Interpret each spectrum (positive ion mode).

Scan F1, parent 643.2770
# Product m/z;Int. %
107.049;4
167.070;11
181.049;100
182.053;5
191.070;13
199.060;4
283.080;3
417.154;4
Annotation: Candidate ion formulas, none certain: C35H39N4O8+ (score 0.19, explains 100%). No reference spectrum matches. Retention 4.6 min.

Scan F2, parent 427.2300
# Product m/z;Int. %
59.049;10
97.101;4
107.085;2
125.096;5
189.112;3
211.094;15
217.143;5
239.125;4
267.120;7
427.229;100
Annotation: Tentative composition C20H36NaO8+. Retention 4.6 min.
Peaks: 59.049: C3H7O+; 97.101: C7H13+; 107.085: C8H11+; 125.096: C8H13O+; 189.112: C9H17O4+; 211.094: C9H16NaO4+; 217.143: C11H21O4+; 239.125: C11H20NaO4+; 267.120: C12H20NaO5+; 427.229: C20H36NaO8+ precursor

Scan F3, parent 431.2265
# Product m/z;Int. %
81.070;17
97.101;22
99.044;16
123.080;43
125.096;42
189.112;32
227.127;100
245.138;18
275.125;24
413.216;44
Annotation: Tentative composition C21H35O9+. Retention 4.6 min.
Peaks: 81.070: C6H9+; 97.101: C7H13+; 99.044: C5H7O2+; 123.080: C8H11O+; 125.096: C8H13O+; 189.112: C9H17O4+; 227.127: C12H19O4+; 245.138: C12H21O5+; 413.216: C21H33O8+ (H2O lost)

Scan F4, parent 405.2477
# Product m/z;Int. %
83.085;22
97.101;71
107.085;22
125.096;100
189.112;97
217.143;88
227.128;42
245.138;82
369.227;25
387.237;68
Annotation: Tentative composition C20H37O8+. Retention 4.6 min.
Peaks: 83.085: C6H11+; 97.101: C7H13+; 107.085: C8H11+; 125.096: C8H13O+; 189.112: C9H17O4+; 217.143: C11H21O4+; 227.128: C12H19O4+; 245.138: C12H21O5+; 369.227: C20H33O6+ (2 H2O lost); 387.237: C20H35O7+ (H2O lost)

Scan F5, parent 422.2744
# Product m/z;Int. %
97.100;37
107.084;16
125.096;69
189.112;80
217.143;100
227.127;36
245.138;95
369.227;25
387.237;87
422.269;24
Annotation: Tentative composition C20H40NO8+. Retention 4.6 min.
Peaks: 125.096: C8H13O+; 189.112: C9H17O4+; 217.143: C11H21O4+; 227.127: C12H19O4+; 245.138: C12H21O5+; 369.227: C20H33O6+ (2 H2O + NH3 lost); 387.237: C20H35O7+ (H2O + NH3 lost)

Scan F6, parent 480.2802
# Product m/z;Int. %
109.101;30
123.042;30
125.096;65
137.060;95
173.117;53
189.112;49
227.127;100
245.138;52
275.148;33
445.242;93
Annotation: Tentative composition C22H42NO10+. Retention 4.6 min.
Peaks: 109.101: C8H13+; 125.096: C8H13O+; 137.060: C8H9O2+; 173.117: C9H17O3+; 189.112: C9H17O4+; 227.127: C12H19O4+; 245.138: C12H21O5+; 275.148: C13H23O6+; 445.242: C22H37O9+ (H2O + NH3 lost)

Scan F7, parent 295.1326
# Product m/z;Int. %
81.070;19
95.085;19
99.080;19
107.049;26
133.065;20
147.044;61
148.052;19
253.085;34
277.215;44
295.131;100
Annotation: Tentative composition C19H19O3+. (p = 0.76). Retention 4.7 min.
Peaks: 81.070: C6H9+; 95.085: C7H11+; 99.080: C6H11O+; 107.049: C7H7O+; 133.065: C9H9O+; 147.044: C9H7O2+; 148.052: C9H8O2+•; 253.085: C16H13O3+ (C3H6 lost); 295.131: C19H19O3+ precursor

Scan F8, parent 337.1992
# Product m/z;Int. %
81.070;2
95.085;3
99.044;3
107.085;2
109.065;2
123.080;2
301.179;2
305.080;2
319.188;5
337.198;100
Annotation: Precursor loses H2O to 319.188. Low-mass fragments fit 123.080 C8H11O+, 109.065 C7H9O+, 107.085 C8H11+, 99.044 C5H7O2+, 95.085 C7H11+, 81.070 C6H9+. No confident formula. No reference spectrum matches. Retention 4.7 min.

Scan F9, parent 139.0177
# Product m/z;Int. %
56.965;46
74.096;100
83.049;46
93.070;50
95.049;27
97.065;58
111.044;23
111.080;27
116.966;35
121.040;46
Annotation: No confident formula. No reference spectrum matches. Retention 4.7 min.

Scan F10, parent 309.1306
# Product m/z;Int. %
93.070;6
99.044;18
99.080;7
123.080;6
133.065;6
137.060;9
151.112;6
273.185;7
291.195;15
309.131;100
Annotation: [M+Na]+ of C14H22O6; best candidate, uncertain: C=C(C)C(=O)OCCOCCOCCOC(=O)C(=C)C. This ion alone may not settle the call. (p = 0.58). Retention 4.7 min.
Peaks: 93.070: C7H9+; 99.044: C5H7O2+; 99.080: C6H11O+; 123.080: C8H11O+; 133.065: C9H9O+; 137.060: C8H9O2+; 151.112: C10H15O+; 309.131: C14H22NaO6+ precursor

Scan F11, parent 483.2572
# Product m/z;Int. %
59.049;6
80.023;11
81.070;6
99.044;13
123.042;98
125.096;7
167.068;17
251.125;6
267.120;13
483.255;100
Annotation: Tentative composition C23H40NaO9+. (p = 0.59). Retention 4.7 min.
Peaks: 59.049: C3H7O+; 81.070: C6H9+; 99.044: C5H7O2+; 123.042: C5H8NaO2+; 125.096: C8H13O+; 167.068: C7H12NaO3+; 251.125: C12H20NaO4+; 267.120: C12H20NaO5+; 483.255: C23H40NaO9+ precursor

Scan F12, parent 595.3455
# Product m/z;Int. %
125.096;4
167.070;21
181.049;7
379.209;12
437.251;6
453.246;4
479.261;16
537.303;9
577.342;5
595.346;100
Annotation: Tentative composition C30H52NaO10+. (p = 0.59). Retention 4.7 min.
Peaks: 125.096: C8H13O+; 167.070: C9H11O3+; 181.049: C9H9O4+; 379.209: C19H32NaO6+; 479.261: C24H40NaO8+; 537.303: C27H46NaO9+ (C3H6O lost); 595.346: C30H52NaO10+ precursor

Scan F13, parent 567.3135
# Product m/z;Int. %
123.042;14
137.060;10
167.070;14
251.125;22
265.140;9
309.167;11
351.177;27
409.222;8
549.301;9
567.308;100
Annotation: No confident formula. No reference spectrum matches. Retention 4.7 min.

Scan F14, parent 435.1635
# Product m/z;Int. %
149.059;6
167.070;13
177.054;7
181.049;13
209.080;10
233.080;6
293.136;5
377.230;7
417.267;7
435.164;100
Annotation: Candidate ion formulas, none certain: C20H28NaO9+ (score 0.15, explains 88%). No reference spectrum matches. Retention 4.7 min.

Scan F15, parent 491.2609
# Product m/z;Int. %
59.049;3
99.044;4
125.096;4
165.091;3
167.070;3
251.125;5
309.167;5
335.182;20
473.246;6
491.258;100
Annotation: Low-mass fragments fit 125.096 C8H13O+, 99.044 C5H7O2+, 59.049 C3H7O+. No confident formula. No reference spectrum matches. Retention 4.7 min.

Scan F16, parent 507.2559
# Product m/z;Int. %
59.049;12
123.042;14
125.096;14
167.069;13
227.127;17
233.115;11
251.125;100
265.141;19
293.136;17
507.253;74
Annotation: Low-mass fragments fit 125.096 C8H13O+, 59.049 C3H7O+. Candidate ion formulas, none certain: C25H40NaO9+ (score 0.30, explains 91%). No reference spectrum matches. Retention 4.7 min.

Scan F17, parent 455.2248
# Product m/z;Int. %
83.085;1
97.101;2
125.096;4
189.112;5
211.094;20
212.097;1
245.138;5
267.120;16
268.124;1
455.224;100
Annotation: Tentative composition C21H36NaO9+. Retention 4.8 min.
Peaks: 83.085: C6H11+; 97.101: C7H13+; 125.096: C8H13O+; 189.112: C9H17O4+; 211.094: C9H16NaO4+; 245.138: C12H21O5+; 267.120: C12H20NaO5+; 455.224: C21H36NaO9+ precursor

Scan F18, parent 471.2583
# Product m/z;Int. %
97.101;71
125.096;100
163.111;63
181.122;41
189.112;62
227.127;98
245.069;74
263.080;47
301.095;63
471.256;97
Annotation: Ion C24H39O9+, likely [M+H]+ of C24H38O9; structure open. (p = 0.77). Retention 4.8 min.
Peaks: 97.101: C7H13+; 125.096: C8H13O+; 163.111: C11H15O+; 181.122: C11H17O2+; 189.112: C9H17O4+; 227.127: C12H19O4+; 471.256: C24H39O9+ precursor

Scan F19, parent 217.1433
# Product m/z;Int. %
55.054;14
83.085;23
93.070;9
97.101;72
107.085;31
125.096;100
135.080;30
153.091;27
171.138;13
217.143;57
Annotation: [M+H]+ of C11H20O4; best candidate, uncertain: azelaic acid monoethyl ester, CCOC(=O)CCCCCCCC(=O)O. (p = 0.54). Retention 4.8 min.
Candidates for C11H20O4 [M+H]+, with the chance of each: azelaic acid monoethyl ester, CCOC(=O)CCCCCCCC(=O)O, p=0.54; Undecanedioic acid, O=C(O)CCCCCCCCCC(=O)O, p=0.03; none of these, p=0.43
Peaks: 55.054: C4H7+; 83.085: C6H11+; 93.070: C7H9+; 97.101: C7H13+; 107.085: C8H11+; 125.096: C8H13O+ (C3H8O3 lost); 135.080: C9H11O+ (C2H10O3 lost); 153.091: C9H13O2+ (C2H8O2 lost); 171.138: C10H19O2+ (CH2O2 lost); 217.143: C11H21O4+ precursor

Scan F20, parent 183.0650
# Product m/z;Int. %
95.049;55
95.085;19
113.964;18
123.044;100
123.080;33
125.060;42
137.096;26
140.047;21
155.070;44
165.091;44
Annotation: Tentatively Syringaldehyde, COc1cc(C=O)cc(OC)c1O or a related isomer (C9H10O4, [M+H]+). (p = 0.56). Retention 4.8 min.
Candidates for C9H10O4 [M+H]+, with the chance of each: Syringaldehyde, COc1cc(C=O)cc(OC)c1O, p=0.35; methyl 5-formyl-4,5-dihydrooxepine-2-carboxylate, COC(=O)C1=CCC(C=O)C=CO1, p=0.06; COC(=O)C12C=CC(C=CC1)OO2, p=0.03; none of these, p=0.56
Peaks: 95.049: C6H7O+ (C3H4O3 lost); 95.085: C7H11+ (C2O4 lost); 123.044: C7H7O2+ (C2H4O2 lost); 125.060: C7H9O2+ (C2H2O2 lost); 140.047: C7H8O3+•; 155.070: C8H11O3+ (CO lost)

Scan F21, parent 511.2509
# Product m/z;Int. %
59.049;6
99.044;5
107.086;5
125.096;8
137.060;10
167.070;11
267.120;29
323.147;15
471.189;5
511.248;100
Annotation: Tentative composition C24H40NaO10+. (p = 0.88). Retention 4.8 min.
Peaks: 59.049: C3H7O+; 99.044: C5H7O2+; 107.086: C8H11+; 125.096: C8H13O+; 137.060: C8H9O2+; 167.070: C9H11O3+; 267.120: C12H20NaO5+; 323.147: C15H24NaO6+; 511.248: C24H40NaO10+ precursor

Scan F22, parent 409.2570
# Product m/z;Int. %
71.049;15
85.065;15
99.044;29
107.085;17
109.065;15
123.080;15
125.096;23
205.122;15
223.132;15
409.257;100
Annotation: Low-mass fragments fit 125.096 C8H13O+, 123.080 C8H11O+, 109.065 C7H9O+, 107.085 C8H11+, 99.044 C5H7O2+, 85.065 C5H9O+, 71.049 C4H7O+. Candidate ion formulas, none certain: C23H37O6+ (score 0.31, explains 91%). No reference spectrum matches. Retention 4.8 min.

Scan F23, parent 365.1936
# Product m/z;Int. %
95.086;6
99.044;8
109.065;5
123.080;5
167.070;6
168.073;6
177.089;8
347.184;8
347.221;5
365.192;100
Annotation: Tentative composition C18H30NaO6+. This scan alone may not settle the call. (p = 0.70). Retention 4.8 min.
Peaks: 95.086: C7H11+; 99.044: C5H7O2+; 109.065: C7H9O+; 123.080: C8H11O+; 167.070: C9H11O3+; 177.089: C9H14NaO2+; 347.184: C18H28NaO5+ (H2O lost); 365.192: C18H30NaO6+ precursor

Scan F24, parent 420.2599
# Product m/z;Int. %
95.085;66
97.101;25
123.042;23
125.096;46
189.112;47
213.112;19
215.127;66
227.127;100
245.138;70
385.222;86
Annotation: Tentative composition C20H38NO8+. Retention 4.8 min.
Peaks: 95.085: C7H11+; 97.101: C7H13+; 125.096: C8H13O+; 189.112: C9H17O4+; 213.112: C11H17O4+; 215.127: C11H19O4+; 227.127: C12H19O4+; 245.138: C12H21O5+; 385.222: C20H33O7+ (H2O + NH3 lost)

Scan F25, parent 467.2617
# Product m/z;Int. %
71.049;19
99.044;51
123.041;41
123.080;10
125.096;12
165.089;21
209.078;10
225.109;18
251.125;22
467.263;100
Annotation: Tentative composition C23H40NaO8+. This ion alone may not settle the call. (p = 0.54). Retention 4.8 min.
Peaks: 71.049: C4H7O+; 99.044: C5H7O2+; 123.041: C5H8NaO2+; 123.080: C8H11O+; 125.096: C8H13O+; 165.089: C8H14NaO2+; 209.078: C9H14NaO4+; 225.109: C10H18NaO4+; 251.125: C12H20NaO4+; 467.263: C23H40NaO8+ precursor

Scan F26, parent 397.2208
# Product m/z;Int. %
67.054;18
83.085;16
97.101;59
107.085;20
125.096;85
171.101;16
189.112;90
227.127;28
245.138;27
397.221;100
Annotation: Tentative composition C21H33O7+. This ion alone may not settle the call. (p = 0.60). Retention 4.8 min.
Peaks: 67.054: C5H7+; 83.085: C6H11+; 97.101: C7H13+; 107.085: C8H11+; 125.096: C8H13O+; 171.101: C9H15O3+; 189.112: C9H17O4+; 227.127: C12H19O4+; 245.138: C12H21O5+; 397.221: C21H33O7+ precursor

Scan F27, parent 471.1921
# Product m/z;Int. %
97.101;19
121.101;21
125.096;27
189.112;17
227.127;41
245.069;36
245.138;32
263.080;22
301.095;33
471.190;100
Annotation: Low-mass fragments fit 125.096 C8H13O+, 121.101 C9H13+, 97.101 C7H13+. Candidate ion formulas, none certain: C25H28FN2O6+ (score 0.26, explains 100%). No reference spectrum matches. Retention 4.8 min.

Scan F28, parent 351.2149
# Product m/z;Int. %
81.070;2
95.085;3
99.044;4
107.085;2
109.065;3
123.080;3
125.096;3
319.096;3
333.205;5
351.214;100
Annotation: Precursor loses H2O to 333.205. Candidate ion formulas, none certain: C20H31O5+ (score 0.88, explains 95%). Assuming C20H31O5+: assigned ions: 333.205 C20H29O4+, 125.096 C8H13O+, 123.080 C8H11O+, 109.065 C7H9O+, 107.085 C8H11+, 99.044 C5H7O2+, 95.085 C7H11+, 81.070 C6H9+. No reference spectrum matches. Retention 4.8 min.

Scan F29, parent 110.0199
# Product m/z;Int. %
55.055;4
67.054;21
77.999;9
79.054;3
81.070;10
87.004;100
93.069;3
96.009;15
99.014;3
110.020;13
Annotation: No confident formula. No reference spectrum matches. Retention 4.8 min.

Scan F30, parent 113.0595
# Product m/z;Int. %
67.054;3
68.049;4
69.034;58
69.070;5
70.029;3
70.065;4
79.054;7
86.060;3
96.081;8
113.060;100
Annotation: [M+H-H2O]+ of C6H10O3; best candidate, uncertain: (Hydroxyethyl)methacrylate, C=C(C)C(=O)OCCO. (p = 0.67). Retention 4.8 min.
Candidates for C6H10O3 [M+H-H2O]+, with the chance of each: (Hydroxyethyl)methacrylate, C=C(C)C(=O)OCCO, p=0.67; none of these, p=0.33
Peaks: 67.054: C5H7+ (CH2O2 lost); 69.034: C4H5O+ (C2H4O lost); 69.070: C5H9+ (CO2 lost); 113.060: C6H9O2+ precursor

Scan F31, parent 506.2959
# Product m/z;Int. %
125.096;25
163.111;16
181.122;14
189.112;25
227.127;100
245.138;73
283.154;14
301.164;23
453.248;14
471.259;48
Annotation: Tentative composition C24H44NO10+. (p = 0.88). Retention 4.9 min.
Peaks: 125.096: C8H13O+; 163.111: C11H15O+; 181.122: C11H17O2+; 189.112: C9H17O4+; 227.127: C12H19O4+; 245.138: C12H21O5+; 283.154: C15H23O5+; 301.164: C15H25O6+; 453.248: C24H37O8+ (2 H2O + NH3 lost); 471.259: C24H39O9+ (H2O + NH3 lost)

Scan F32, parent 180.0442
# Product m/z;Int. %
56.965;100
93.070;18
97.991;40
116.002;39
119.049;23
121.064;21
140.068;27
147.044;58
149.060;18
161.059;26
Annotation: No confident formula. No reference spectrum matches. Retention 4.9 min.

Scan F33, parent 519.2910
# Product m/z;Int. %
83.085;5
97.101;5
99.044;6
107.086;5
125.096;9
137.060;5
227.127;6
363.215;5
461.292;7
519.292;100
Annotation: Ion C27H44NaO8+, likely [M+Na]+ of C27H44O8; structure open. (p = 0.79). Retention 4.9 min.
Candidates for C27H44O8 [M+Na]+, with the chance of each: CC(C)(O)CCC(O)C(C)(O)C1CCC2(O)C3=CC(=O)C4(O)CC(O)C(O)CC4(C)C3CCC12C, p=0.10; none of these, p=0.90
Peaks: 83.085: C6H11+; 97.101: C7H13+; 99.044: C5H7O2+; 107.086: C8H11+; 125.096: C8H13O+; 137.060: C8H9O2+; 227.127: C12H19O4+; 519.292: C27H44NaO8+ precursor

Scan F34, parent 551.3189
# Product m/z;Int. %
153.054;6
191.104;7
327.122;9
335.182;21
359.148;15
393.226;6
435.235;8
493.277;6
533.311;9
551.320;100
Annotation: Low-mass fragments fit 153.054 C8H9O3+. No confident formula. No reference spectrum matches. Retention 4.9 min.

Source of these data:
Source given for the study: built environment
Instrument: Q Exactive
Material: metal surface swab
Method: C18 positive ESI Q Exactive Plus
Surface location: water_fountain
Extract: 50% ethanol
Setting: office building
Project: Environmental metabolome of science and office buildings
Tags: built environment
